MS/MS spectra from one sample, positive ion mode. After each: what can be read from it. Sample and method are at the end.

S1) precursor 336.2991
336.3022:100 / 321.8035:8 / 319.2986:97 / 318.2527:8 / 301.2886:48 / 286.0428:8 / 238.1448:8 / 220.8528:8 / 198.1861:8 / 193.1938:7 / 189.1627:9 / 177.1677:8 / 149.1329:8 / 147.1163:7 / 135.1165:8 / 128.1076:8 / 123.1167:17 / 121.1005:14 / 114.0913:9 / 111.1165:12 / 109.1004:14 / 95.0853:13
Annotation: By mass alone: 147.1163 C11H15+, 135.1165 C10H15+, 123.1167 C9H15+, 121.1005 C9H13+, 114.0913 C6H12NO+, 111.1165 C8H15+, 109.1004 C8H13+, 95.0853 C7H11+. tR 1175 s.

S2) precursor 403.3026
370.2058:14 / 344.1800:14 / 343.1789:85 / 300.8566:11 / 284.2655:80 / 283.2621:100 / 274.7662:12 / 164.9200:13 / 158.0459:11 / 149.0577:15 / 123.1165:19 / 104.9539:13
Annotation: Ion formula probably C22H43O6+. A better scan would help confirm this. tR 1322 s.

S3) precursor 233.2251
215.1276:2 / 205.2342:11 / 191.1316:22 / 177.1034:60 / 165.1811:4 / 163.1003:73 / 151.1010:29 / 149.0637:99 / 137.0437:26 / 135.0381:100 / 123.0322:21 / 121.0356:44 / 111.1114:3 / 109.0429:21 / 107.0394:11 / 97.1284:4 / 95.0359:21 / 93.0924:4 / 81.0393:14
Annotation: The ion is C17H29+. A better scan would help confirm this. Some main peaks are unassigned, so the spectrum may be mixed. tR 1338 s.

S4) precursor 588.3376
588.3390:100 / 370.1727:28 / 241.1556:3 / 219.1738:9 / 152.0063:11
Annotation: [M+Na]+ of C33H47N3O5, probably CC(C)(C)c1cc(Cn2c(=O)[nH]c(=O)n(Cc3cc(C(C)(C)C)c(O)c(C(C)(C)C)c3)c2=O)cc(C(C)(C)C)c1O. Likely class: Benzene and substituted derivatives. tR 1364 s.
Candidates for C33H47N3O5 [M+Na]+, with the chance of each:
  CC(C)(C)c1cc(Cn2c(=O)[nH]c(=O)n(Cc3cc(C(C)(C)C)c(O)c(C(C)(C)C)c3)c2=O)cc(C(C)(C)C)c1O 75%
  none of these 25%
Peak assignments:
  588.3390 precursor
  370.1727 C18H25N3NaO4+
  241.1556 C15H22NaO+
  219.1738 C15H23O+ from *Cc1cc(C(C)(C)C)c(O)c(C(C)(C)C)c1
  152.0063 C3H3N3NaO3+

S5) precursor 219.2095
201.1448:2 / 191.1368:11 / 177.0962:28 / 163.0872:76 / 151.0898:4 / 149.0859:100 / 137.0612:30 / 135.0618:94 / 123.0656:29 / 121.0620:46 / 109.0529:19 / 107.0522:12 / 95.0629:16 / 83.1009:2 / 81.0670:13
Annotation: The ion is C16H27+. A better scan would help confirm this. Some main peaks are unassigned, so the spectrum may be mixed. tR 1183 s.

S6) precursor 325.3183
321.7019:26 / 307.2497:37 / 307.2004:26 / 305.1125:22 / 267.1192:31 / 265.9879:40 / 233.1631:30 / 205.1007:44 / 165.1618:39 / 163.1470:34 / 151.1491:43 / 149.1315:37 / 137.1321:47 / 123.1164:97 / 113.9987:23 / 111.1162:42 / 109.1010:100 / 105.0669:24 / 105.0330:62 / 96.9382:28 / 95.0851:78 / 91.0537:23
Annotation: Ion formula probably C20H41N2O+. A better scan would help confirm this. tR 1296 s.

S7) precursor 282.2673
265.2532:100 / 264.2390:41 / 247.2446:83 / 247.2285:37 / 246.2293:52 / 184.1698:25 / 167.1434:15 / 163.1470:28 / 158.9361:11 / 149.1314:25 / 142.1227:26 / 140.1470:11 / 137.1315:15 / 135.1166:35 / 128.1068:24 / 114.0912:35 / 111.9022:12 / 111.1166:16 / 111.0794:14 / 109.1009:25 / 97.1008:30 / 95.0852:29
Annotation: Not annotated. tR 1317 s.

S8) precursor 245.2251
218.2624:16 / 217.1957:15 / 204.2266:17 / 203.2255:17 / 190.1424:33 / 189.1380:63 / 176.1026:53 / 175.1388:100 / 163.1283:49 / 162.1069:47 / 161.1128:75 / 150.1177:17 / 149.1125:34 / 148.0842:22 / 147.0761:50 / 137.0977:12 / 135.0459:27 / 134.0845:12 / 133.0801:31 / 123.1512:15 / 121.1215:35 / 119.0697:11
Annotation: Losses from the precursor: C2H4 to 217.1957. tR 1281 s.

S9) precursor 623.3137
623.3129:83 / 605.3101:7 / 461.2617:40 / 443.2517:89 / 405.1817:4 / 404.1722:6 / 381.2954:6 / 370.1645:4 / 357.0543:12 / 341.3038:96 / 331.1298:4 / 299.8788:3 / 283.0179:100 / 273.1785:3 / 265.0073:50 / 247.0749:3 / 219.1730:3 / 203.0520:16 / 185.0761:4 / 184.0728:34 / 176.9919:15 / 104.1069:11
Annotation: Losses from the precursor: C6H12O6 to 443.2517. By mass alone: 104.1069 C5H14NO+. tR 1205 s.

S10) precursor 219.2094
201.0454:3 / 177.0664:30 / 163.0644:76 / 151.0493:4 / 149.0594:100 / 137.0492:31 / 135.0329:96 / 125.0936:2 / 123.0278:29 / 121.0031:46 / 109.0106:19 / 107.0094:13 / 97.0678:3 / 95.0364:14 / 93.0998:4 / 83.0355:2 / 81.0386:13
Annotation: The ion is C16H27+. A better scan would help confirm this. Some main peaks are unassigned, so the spectrum may be mixed. tR 1243 s.

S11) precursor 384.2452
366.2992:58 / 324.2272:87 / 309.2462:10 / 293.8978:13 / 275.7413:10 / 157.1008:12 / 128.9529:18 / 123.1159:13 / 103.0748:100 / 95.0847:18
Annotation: By mass alone: 157.1008 C12H13+, 123.1159 C9H15+, 95.0847 C7H11+. tR 1329 s.

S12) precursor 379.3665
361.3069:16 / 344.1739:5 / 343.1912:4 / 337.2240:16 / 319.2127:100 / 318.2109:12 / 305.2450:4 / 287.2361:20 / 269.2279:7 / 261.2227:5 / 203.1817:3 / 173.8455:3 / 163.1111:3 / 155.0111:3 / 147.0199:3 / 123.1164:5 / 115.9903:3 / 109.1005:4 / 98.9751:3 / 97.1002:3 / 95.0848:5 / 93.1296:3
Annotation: Ion formula probably C24H47N2O+. A better scan would help confirm this. tR 1301 s.

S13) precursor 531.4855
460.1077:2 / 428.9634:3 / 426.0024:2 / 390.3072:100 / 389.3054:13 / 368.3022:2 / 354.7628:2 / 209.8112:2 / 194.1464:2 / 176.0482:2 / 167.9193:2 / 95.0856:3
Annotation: Ion formula probably C34H63N2O2+. A better scan would help confirm this. Some main peaks are unassigned, so the spectrum may be mixed. tR 1184 s.

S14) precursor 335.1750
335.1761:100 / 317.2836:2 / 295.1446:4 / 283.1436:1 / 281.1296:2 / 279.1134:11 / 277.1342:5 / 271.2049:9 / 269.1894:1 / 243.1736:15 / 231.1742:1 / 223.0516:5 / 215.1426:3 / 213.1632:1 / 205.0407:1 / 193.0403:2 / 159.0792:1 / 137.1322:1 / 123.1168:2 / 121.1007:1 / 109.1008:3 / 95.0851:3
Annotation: Candidate ion formulas, none certain: C20H28ClO2+ (score 0.30, explains 89%). Losses from the precursor: C4H8 to 279.1134. By mass alone: 137.1322 C10H17+, 123.1168 C9H15+, 121.1007 C9H13+, 109.1008 C8H13+, 95.0851 C7H11+. tR 1264 s.

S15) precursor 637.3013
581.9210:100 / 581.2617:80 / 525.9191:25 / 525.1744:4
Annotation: Ion formula probably C33H51O8P2+. Another ion of the same compound would help confirm this. Some main peaks are unassigned, so the spectrum may be mixed. tR 1366 s.

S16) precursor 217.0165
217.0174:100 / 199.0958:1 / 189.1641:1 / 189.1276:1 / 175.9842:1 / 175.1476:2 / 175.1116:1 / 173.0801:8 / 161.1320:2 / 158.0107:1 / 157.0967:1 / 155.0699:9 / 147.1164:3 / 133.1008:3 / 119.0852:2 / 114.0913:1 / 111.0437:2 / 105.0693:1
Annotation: By mass alone: 111.0437 C6H7O2+. tR 1326 s.

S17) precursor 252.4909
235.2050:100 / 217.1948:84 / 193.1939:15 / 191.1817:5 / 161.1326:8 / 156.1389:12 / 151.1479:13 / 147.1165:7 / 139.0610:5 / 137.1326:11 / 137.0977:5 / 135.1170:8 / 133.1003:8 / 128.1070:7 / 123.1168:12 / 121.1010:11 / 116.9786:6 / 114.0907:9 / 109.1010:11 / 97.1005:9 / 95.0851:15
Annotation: No annotation. tR 1214 s.

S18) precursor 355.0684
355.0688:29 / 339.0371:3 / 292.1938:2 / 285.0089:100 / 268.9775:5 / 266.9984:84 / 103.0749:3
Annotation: Likely siloxane background ion. tR 1238 s.

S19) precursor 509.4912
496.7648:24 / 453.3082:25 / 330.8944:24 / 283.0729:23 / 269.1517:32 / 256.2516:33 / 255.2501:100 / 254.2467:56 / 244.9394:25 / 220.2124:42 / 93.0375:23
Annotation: Ion formula probably C32H63N2O2+. The selected precursor is its M+2 isotope peak. tR 1187 s.

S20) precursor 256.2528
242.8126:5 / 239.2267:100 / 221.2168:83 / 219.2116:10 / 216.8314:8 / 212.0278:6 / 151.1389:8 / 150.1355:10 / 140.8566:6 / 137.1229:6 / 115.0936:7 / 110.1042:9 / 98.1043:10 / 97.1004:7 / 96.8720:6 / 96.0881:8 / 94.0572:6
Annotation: Losses from the precursor: NH3 to 239.2267, H2O + NH3 to 221.2168. tR 1188 s.

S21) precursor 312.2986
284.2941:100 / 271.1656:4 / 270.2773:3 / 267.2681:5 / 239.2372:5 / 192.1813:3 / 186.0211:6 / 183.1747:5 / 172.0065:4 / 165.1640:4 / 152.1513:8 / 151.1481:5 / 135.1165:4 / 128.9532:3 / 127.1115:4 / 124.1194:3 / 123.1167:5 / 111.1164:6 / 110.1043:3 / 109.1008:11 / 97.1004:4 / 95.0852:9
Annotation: Candidate ion formulas, none certain: C18H38N3O+ (score 0.48, explains 72%). By mass alone: 111.1164 C8H15+, 109.1008 C8H13+, 95.0852 C7H11+. tR 1198 s.

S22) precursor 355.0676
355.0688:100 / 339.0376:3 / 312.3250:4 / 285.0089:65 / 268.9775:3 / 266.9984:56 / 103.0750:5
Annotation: Likely siloxane background ion. tR 1320 s.

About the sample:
Sample origin: Homo sapiens
Acquired on: LTQ Orbitrap Velos
Sample metadata: treatment: MERS-CoV delta16 mutant infection; time: 3 hours; material: Calu-3 2B4 cells; method: lipidomics, positive mode
Data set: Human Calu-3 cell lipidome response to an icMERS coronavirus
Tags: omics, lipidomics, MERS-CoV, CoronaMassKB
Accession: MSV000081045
